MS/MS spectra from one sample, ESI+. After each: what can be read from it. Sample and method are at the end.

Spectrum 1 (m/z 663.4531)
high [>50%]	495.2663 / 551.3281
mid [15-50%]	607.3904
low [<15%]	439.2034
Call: Likely Tris(2,4-di-tert-butylphenyl)phosphate, CC(C)(C)c1ccc(OP(=O)(Oc2ccc(C(C)(C)C)cc2C(C)(C)C)Oc2ccc(C(C)(C)C)cc2C(C)(C)C)c(C(C)(C)C)c1 (C42H63O4P, [M+H]+). Likely class: Organic phosphoric acids and derivatives. RT = 86.4 min.
Possible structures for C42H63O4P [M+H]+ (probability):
  Tris(2,4-di-tert-butylphenyl)phosphate, CC(C)(C)c1ccc(OP(=O)(Oc2ccc(C(C)(C)C)cc2C(C)(C)C)Oc2ccc(C(C)(C)C)cc2C(C)(C)C)c(C(C)(C)C)c1 (80%)
  tris(3,5-ditert-butylphenyl) phosphate, CC(C)(C)c1cc(OP(=O)(Oc2cc(C(C)(C)C)cc(C(C)(C)C)c2)Oc2cc(C(C)(C)C)cc(C(C)(C)C)c2)cc(C(C)(C)C)c1 (4%)
  other (16%)

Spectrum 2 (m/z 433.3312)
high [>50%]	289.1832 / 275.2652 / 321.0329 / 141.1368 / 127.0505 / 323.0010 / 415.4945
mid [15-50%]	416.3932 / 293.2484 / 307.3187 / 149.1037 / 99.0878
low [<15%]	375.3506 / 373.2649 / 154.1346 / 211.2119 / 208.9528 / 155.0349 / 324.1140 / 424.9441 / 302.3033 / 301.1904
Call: Assigned ions: 293.2484 C19H33O2+, 155.0349 C7H7O4+. Tentative composition C27H45O4+. Some main peaks are unassigned, so the spectrum may be mixed. RT = 86.7 min

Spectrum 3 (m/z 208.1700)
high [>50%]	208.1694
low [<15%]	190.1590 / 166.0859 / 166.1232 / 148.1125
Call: Tentative composition C13H22NO+. May be an in-source fragment. RT = 86.8 min

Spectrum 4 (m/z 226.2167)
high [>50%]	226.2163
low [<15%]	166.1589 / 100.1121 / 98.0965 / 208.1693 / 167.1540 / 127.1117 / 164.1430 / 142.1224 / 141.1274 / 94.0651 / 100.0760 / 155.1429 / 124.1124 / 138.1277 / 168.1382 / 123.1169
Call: Fragments: 166.1589 C11H20N+, 100.1121 C6H14N+. Likely formula C14H27NO ([M+H]+, ion C14H28NO+). RT = 86.8 min

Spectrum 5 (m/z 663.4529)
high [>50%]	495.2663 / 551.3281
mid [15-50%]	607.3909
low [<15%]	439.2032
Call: Likely Tris(2,4-di-tert-butylphenyl)phosphate, CC(C)(C)c1ccc(OP(=O)(Oc2ccc(C(C)(C)C)cc2C(C)(C)C)Oc2ccc(C(C)(C)C)cc2C(C)(C)C)c(C(C)(C)C)c1 (C42H63O4P, [M+H]+). Likely class: Organic phosphoric acids and derivatives. RT = 87.4 min.
Possible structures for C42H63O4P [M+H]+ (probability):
  Tris(2,4-di-tert-butylphenyl)phosphate, CC(C)(C)c1ccc(OP(=O)(Oc2ccc(C(C)(C)C)cc2C(C)(C)C)Oc2ccc(C(C)(C)C)cc2C(C)(C)C)c(C(C)(C)C)c1 (80%)
  tris(3,5-ditert-butylphenyl) phosphate, CC(C)(C)c1cc(OP(=O)(Oc2cc(C(C)(C)C)cc(C(C)(C)C)c2)Oc2cc(C(C)(C)C)cc(C(C)(C)C)c2)cc(C(C)(C)C)c1 (4%)
  other (16%)

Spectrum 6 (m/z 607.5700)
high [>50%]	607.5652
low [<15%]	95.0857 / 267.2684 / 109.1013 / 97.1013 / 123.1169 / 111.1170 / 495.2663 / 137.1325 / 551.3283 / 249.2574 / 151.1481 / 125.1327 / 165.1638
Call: Ion formula C39H75O4+; adduct and structure open. RT = 87.5 min

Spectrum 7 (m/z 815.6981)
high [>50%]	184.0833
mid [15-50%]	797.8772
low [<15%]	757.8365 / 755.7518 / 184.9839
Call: Likely the lipid SM 42:1;O2 (C47H95N2O6P, [M+H]+). RT = 87.5 min

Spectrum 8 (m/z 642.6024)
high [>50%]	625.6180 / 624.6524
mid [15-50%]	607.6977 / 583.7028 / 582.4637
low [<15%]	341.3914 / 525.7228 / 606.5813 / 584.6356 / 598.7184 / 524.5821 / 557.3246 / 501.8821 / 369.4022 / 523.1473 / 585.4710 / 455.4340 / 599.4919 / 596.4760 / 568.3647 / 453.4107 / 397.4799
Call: Tentative composition C39H80NO5+. RT = 87.5 min

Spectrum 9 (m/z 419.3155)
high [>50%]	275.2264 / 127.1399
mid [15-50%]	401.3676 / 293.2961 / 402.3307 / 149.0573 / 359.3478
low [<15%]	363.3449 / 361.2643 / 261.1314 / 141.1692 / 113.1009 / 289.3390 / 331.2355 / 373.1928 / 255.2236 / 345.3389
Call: Tentative composition C26H43O4+. This scan alone may not settle the call. Some main peaks are unassigned, so the spectrum may be mixed. RT = 87.6 min

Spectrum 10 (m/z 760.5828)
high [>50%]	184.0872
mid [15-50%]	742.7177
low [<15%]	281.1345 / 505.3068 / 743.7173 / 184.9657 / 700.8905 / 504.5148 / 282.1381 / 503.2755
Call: Tentative composition C42H83NO8P+. Likely class: Glycerophospholipids. RT = 87.6 min

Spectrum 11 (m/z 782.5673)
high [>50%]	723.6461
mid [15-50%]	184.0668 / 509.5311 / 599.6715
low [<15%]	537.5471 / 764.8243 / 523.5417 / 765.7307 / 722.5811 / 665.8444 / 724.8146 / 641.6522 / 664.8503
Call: Tentative composition C44H81NO8P+. Some main peaks are unassigned, so the spectrum may be mixed. RT = 87.8 min

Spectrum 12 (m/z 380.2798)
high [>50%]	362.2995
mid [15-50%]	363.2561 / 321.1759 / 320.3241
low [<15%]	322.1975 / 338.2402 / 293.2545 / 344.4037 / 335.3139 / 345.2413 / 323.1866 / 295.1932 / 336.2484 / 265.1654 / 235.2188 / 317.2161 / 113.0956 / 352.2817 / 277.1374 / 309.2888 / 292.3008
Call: Tentative composition C22H38NO4+. Some main peaks are unassigned, so the spectrum may be mixed. RT = 87.9 min

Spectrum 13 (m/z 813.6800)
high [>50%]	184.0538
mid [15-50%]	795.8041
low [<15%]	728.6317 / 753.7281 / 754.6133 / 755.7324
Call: Tentative composition C47H94N2O6P+. This scan alone may not settle the call. RT = 87.9 min

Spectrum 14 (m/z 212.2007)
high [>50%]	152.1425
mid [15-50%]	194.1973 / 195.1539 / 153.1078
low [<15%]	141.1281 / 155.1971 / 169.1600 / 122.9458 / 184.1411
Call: Likely formula C13H25NO ([M+H]+, ion C13H26NO+). RT = 88.0 min

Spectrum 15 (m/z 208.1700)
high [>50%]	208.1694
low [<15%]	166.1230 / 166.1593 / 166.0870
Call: Tentative composition C13H22NO+. May be an in-source fragment. RT = 88.0 min

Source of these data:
Organism or sample type: Mus musculus; MERS coronavirus
Mass spectrometer: LTQ Orbitrap Velos
Sample: time: day 7; material: lung; strain: C57BL/6J-hDPP4; method: lipidomics LC-MS/MS positive mode, LTQ Orbitrap Velos, HSS T3; dose: 5x10^6 pfu; treatment: icMERS-CoV MA1 infection, 5x10^6 pfu
Title: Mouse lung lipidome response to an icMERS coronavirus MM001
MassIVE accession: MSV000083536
